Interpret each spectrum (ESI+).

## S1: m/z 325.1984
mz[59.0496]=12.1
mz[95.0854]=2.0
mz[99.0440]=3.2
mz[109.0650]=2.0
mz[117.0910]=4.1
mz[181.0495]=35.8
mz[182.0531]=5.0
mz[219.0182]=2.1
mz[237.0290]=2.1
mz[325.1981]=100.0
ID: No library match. No confident formula. By mass alone: 95.0854 C7H11+, 59.0496 C3H7O+. RT 2.4 min.

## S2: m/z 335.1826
mz[71.0493]=3.2 [C4H7O+]
mz[81.0698]=2.7 [C6H9+]
mz[95.0491]=4.3 [C6H7O+]
mz[127.0751]=3.0 [C7H11O2+]
mz[145.0857]=5.0 [C7H13O3+]
mz[181.0491]=3.0 [C9H9O4+]
mz[181.1217]=2.6 [C11H17O2+]
mz[251.1248]=2.9 [C12H20NaO4+ (loss of C5H8O)]
mz[283.1540]=3.4 [C15H23O5+ (loss of C2H5Na)]
mz[335.1822]=100.0 [C17H28NaO5+ precursor]
ID: Ion C17H28NaO5+, likely [M+Na]+ of C17H28O5; structure open. A better scan would help confirm this. Estimated probability 0.86. RT 2.4 min.

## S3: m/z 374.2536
mz[99.0440]=50.4 [C5H7O2+]
mz[107.0856]=27.6 [C8H11+]
mz[125.0597]=27.5 [C7H9O2+]
mz[125.0962]=36.7 [C8H13O+]
mz[153.0909]=31.1 [C9H13O2+]
mz[209.1171]=100.0
mz[211.1326]=29.5 [C12H19O3+]
mz[293.1743]=89.9 [C17H25O4+ (loss of C2H11NO2)]
mz[293.2109]=29.7 [C18H29O3+ (loss of CH7NO3)]
mz[311.1845]=100.0 [C17H27O5+ (loss of C2H9NO)]
ID: Ion C19H36NO6+, likely [M+NH4]+ of C19H32O6; structure open. Estimated probability 0.85. RT 2.4 min.

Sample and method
Source: Homo sapiens
Mass spectrometer: Q Exactive
Study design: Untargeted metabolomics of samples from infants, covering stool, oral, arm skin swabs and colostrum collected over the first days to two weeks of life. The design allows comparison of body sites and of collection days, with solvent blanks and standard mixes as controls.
Run details: extract: ethanol-water (9:1); method: C18 reverse phase, positive ESI, Q Exactive; material: oral cavity swab; time: day 7
Tags: SEED, untargeted metabolomics, fecal
